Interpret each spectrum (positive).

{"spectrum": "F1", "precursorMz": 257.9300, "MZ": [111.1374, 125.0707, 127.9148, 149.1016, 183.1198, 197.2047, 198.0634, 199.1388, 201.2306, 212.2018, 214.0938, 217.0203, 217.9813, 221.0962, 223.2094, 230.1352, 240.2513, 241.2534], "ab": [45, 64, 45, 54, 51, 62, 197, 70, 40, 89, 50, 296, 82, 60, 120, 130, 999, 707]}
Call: Likely inorganic or metal-containing ion. This scan alone may not settle the call. Retention time: 14 s.

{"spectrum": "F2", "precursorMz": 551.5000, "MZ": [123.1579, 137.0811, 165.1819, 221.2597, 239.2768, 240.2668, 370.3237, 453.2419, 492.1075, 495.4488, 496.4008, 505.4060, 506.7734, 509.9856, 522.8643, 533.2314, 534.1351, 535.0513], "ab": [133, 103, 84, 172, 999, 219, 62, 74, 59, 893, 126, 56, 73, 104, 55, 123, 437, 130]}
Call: The ion is C35H67O4+. This scan alone may not settle the call. Retention time: 27 s.

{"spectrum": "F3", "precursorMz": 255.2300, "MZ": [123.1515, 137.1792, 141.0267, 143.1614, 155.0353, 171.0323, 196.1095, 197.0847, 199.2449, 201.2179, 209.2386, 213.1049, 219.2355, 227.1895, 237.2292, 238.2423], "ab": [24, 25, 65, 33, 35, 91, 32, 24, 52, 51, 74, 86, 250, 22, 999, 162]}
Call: Tentative composition C16H31O2+. This scan alone may not settle the call. Much of the strong signal is not assigned to this ion. Retention time: 41 s.

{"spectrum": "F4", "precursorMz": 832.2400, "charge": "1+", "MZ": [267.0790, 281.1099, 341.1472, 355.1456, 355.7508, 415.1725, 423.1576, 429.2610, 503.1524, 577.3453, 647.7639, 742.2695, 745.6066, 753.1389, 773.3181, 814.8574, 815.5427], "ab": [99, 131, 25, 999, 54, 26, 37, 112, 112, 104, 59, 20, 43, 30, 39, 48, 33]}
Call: Likely siloxane background ion. This scan alone may not settle the call. Retention time: 43 s.

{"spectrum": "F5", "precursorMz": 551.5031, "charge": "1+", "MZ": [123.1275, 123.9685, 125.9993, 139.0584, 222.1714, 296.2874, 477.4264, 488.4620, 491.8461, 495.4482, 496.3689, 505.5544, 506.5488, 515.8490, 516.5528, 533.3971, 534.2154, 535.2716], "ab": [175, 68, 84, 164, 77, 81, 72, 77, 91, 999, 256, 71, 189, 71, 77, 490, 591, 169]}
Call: The ion is C35H67O4+. This scan alone may not settle the call. Retention time: 87 s.

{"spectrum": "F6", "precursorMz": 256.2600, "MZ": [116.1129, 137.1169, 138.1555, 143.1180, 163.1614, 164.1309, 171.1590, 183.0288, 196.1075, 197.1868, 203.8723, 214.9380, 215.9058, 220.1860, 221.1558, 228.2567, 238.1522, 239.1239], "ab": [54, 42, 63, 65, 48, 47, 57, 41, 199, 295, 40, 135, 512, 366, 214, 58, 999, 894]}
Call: Neutral losses: C3H9N to 197.1868. No confident formula. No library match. Retention time: 105 s.

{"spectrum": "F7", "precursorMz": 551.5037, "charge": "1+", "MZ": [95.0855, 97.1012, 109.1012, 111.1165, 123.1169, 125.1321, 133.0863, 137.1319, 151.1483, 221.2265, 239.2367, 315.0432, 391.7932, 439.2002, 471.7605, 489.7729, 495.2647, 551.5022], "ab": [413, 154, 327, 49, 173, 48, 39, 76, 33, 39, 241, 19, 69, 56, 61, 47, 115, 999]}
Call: The ion is C35H67O4+. Likely class: Glycerolipids. Retention time: 150 s.
Annotated peaks: m/z 95.0855 C7H11+; m/z 97.1012 C7H13+; m/z 109.1012 C8H13+; m/z 111.1165 C8H15+; m/z 123.1169 C9H15+; m/z 125.1321 C9H17+; m/z 137.1319 C10H17+; m/z 151.1483 C11H19+; m/z 221.2265 C16H29+; m/z 239.2367 C16H31O+; m/z 551.5022 C35H67O4+ precursor

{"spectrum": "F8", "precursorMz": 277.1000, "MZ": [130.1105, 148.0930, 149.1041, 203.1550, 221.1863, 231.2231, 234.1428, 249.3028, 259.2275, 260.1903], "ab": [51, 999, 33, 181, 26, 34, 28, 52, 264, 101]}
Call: The ion is C10H17N2O7+. This scan alone may not settle the call. Retention time: 154 s.

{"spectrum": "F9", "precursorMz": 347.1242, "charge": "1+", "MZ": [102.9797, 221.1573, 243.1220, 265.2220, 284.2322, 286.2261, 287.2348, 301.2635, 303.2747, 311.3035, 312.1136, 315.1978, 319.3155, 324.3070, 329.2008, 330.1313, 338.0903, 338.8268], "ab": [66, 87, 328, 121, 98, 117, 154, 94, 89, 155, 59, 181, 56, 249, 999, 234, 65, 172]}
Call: The ion is C17H19N2O6+. This scan alone may not settle the call. Much of the strong signal is not assigned to this ion. Retention time: 161 s.

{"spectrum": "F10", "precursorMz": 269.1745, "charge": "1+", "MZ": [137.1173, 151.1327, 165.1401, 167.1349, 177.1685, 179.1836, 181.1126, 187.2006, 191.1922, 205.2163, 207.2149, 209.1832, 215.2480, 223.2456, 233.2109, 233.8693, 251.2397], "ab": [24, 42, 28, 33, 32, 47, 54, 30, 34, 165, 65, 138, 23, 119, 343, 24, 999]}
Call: The ion is C15H25O4+. This scan alone may not settle the call. Much of the strong signal is not assigned to this ion. Retention time: 174 s.

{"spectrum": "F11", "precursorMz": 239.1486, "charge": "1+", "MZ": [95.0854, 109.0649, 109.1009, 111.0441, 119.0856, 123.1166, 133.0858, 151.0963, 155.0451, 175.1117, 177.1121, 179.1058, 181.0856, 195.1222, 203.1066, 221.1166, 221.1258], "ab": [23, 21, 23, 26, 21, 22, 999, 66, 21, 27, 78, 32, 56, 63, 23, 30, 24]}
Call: [M+H]+ of C10H22O6, probably pentaethylene glycol, OCCOCCOCCOCCOCCO. Likely class: Organooxygen compounds. Retention time: 192 s.
Chance of each structure for C10H22O6 [M+H]+: pentaethylene glycol, OCCOCCOCCOCCOCCO (87%); none of these (13%)
Annotated peaks: m/z 133.0858 C6H13O3+ (piece *CCOCCOCCO); m/z 151.0963 C6H15O4+ (piece *OCCOCCOCCO); m/z 177.1121 C8H17O4+ (piece *CCOCCOCCOCCO); m/z 195.1222 C8H19O5+ (C2H4O lost)

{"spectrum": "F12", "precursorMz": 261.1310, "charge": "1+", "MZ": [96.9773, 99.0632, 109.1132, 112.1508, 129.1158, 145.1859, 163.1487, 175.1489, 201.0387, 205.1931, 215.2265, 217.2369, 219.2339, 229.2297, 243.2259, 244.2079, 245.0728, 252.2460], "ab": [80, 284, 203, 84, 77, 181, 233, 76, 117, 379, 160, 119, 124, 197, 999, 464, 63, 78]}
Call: Tentative composition C10H22NaO6+. Another ion of the same compound would help confirm this. Much of the strong signal is not assigned to this ion. Retention time: 217 s.

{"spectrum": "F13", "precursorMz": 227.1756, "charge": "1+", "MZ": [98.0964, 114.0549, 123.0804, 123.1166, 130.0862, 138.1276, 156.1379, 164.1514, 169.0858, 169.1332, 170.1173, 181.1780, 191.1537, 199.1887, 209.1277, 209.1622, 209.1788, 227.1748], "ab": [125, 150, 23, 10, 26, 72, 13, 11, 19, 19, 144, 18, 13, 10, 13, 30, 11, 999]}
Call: C12H23N2O2+; most likely C12H22N2O2 as [M+H]+. No structure assigned. Retention time: 226 s.
Annotated peaks: m/z 98.0964 C6H12N+; m/z 114.0549 C5H8NO2+; m/z 123.0804 C8H11O+; m/z 123.1166 C9H15+; m/z 130.0862 C6H12NO2+ (C6H11N lost); m/z 138.1276 C9H16N+ (C3H7NO2 lost); m/z 156.1379 C9H18NO+ (C3H5NO lost); m/z 169.1332 C9H17N2O+ (C3H6O lost); m/z 170.1173 C9H16NO2+ (C3H7N lost); m/z 191.1537 C12H19N2+ (2 H2O lost); m/z 227.1748 C12H23N2O2+ precursor

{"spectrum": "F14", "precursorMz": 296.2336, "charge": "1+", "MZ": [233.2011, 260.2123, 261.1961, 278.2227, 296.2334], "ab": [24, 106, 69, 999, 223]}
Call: Tentative composition C16H30N3O2+. Retention time: 243 s.
Annotated peaks: m/z 260.2123 C16H26N3+ (2 H2O lost); m/z 261.1961 C16H25N2O+ (H2O + NH3 lost); m/z 278.2227 C16H28N3O+ (H2O lost); m/z 296.2334 C16H30N3O2+ precursor

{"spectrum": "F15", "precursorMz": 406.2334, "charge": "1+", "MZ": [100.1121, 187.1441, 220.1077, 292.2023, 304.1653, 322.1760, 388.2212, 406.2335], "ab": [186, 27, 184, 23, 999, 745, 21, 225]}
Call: Tentative formulas, best first: C21H32N3O5+ (score 0.53, explains 100%). If right, neutral C21H31N3O5, [M+H]+. Assuming C21H32N3O5+: assigned ions: 322.1760 C16H24N3O4+, 304.1653 C16H22N3O3+, 220.1077 C11H14N3O2+, 100.1121 C6H14N+. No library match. Retention time: 245 s.

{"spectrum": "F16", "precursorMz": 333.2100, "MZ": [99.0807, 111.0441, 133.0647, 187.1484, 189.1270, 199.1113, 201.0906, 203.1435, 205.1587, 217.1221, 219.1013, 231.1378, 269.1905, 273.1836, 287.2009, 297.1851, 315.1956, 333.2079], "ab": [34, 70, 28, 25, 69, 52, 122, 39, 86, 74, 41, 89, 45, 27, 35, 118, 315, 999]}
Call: No confident formula. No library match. Retention time: 254 s.

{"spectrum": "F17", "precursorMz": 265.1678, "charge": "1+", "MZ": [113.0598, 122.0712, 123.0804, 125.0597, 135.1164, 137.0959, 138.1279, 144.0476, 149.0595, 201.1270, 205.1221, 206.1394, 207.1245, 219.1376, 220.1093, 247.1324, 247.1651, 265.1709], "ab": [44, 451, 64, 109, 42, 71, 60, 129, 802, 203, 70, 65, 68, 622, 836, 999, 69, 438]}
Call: Neutral losses: C2H7N to 220.1093. By mass alone: 138.1279 C9H16N+. No confident formula. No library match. Retention time: 257 s.

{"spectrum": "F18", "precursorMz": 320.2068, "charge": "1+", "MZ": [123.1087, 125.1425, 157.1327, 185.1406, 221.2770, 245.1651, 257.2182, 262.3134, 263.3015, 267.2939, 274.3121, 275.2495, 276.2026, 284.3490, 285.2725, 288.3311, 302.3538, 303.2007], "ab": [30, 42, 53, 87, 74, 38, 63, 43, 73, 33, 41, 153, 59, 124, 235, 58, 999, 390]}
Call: Tentative composition C15H30NO6+. This scan alone may not settle the call. Much of the strong signal is not assigned to this ion. Retention time: 259 s.

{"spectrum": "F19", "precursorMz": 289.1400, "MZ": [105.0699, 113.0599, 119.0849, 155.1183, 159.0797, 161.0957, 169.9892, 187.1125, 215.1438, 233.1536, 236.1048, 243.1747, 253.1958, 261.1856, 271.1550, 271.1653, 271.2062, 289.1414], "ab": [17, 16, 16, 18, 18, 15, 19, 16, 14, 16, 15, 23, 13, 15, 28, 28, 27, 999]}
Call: Tentative composition C15H22NaO4+. Retention time: 263 s.
Annotated peaks: m/z 105.0699 C8H9+; m/z 113.0599 C6H9O2+; m/z 119.0849 C9H11+; m/z 159.0797 C11H11O+; m/z 161.0957 C11H13O+; m/z 187.1125 C13H15O+; m/z 215.1438 C15H19O+ (H3NaO3 lost); m/z 289.1414 C15H22NaO4+ precursor

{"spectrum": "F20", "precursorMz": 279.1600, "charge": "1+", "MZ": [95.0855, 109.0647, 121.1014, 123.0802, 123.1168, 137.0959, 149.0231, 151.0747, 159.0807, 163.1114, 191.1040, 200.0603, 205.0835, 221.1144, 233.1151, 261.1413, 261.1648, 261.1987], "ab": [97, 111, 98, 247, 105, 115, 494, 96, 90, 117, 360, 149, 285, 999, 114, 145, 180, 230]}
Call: By mass alone: 123.1168 C9H15+, 121.1014 C9H13+, 95.0855 C7H11+. No confident formula. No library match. Retention time: 268 s.

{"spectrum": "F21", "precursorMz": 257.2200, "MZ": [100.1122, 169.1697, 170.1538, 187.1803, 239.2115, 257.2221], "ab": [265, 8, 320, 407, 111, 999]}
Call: C14H29N2O2+; most likely C14H28N2O2 as [M+H]+. No structure assigned. Retention time: 270 s.
Chance of each structure for C14H28N2O2 [M+H]+: N-[6-(butanoylamino)hexyl]butanamide, CCCC(=O)NCCCCCCNC(=O)CCC (30%); none of these (70%)
Annotated peaks: m/z 100.1122 C6H14N+; m/z 170.1538 C10H20NO+ (C4H9NO lost); m/z 187.1803 C10H23N2O+ (C4H6O lost); m/z 239.2115 C14H27N2O+ (H2O lost); m/z 257.2221 C14H29N2O2+ precursor

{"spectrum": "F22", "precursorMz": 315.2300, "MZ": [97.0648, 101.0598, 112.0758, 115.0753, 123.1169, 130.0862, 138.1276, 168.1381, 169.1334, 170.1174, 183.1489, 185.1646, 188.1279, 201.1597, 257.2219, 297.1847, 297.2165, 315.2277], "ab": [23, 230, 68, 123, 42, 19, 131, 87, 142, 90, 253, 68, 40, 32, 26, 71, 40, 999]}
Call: C16H31N2O4+; most likely C16H30N2O4 as [M+H]+. No structure assigned. Retention time: 272 s.
Annotated peaks: m/z 97.0648 C6H9O+; m/z 101.0598 C5H9O2+; m/z 112.0758 C6H10NO+; m/z 115.0753 C6H11O2+; m/z 123.1169 C9H15+; m/z 130.0862 C6H12NO2+; m/z 138.1276 C9H16N+; m/z 168.1381 C10H18NO+; m/z 169.1334 C9H17N2O+; m/z 170.1174 C9H16NO2+; m/z 183.1489 C10H19N2O+; m/z 185.1646 C10H21N2O+; m/z 188.1279 C9H18NO3+; m/z 201.1597 C10H21N2O2+; m/z 257.2219 C14H29N2O2+ (C2H2O2 lost); m/z 297.2165 C16H29N2O3+ (H2O lost); m/z 315.2277 C16H31N2O4+ precursor

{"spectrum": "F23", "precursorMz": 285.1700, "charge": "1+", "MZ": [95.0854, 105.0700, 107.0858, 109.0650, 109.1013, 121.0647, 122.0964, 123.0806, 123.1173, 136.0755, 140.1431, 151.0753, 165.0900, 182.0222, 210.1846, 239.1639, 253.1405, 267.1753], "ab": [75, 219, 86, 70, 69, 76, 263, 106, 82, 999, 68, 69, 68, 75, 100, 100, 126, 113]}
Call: Neutral losses: CH2O2 to 239.1639. By mass alone: 140.1431 C9H18N+, 123.1173 C9H15+, 122.0964 C8H12N+, 109.1013 C8H13+, 107.0858 C8H11+, 105.0700 C8H9+, 95.0854 C7H11+. No confident formula. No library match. Retention time: 279 s.

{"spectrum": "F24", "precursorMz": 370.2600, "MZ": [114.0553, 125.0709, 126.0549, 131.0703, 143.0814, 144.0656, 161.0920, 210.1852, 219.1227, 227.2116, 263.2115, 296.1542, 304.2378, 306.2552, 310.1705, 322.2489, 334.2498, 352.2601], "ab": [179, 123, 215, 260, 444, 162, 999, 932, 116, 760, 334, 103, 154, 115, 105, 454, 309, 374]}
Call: By mass alone: 144.0656 C6H10NO3+, 114.0553 C5H8NO2+. No confident formula. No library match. Retention time: 279 s.

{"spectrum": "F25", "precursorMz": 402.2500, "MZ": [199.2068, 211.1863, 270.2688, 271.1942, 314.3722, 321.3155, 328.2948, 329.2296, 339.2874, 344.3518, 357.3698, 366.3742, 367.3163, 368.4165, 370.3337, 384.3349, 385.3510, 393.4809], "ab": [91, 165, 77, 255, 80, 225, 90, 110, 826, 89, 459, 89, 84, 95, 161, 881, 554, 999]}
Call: No confident formula. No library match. Retention time: 283 s.

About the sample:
Source: Mus musculus; MERS coronavirus
MS platform: LTQ Orbitrap Velos
Study design: Lipidomics of lungs from hDPP4 transgenic mice infected with mouse-adapted icMERS-CoV at two doses, compared with mock-infected controls, sampled on days 2, 4 and 7. The study is part of a multi-omics compendium of host responses to viral infection.
Time: day 4
Strain: C57BL/6J-hDPP4
Material: lung
Method: lipidomics LC-MS/MS positive mode, LTQ Orbitrap Velos, HSS T3
Treatment: icMERS-CoV MA1 infection, 5x10^6 pfu
Dose: 5x10^6 pfu
Title: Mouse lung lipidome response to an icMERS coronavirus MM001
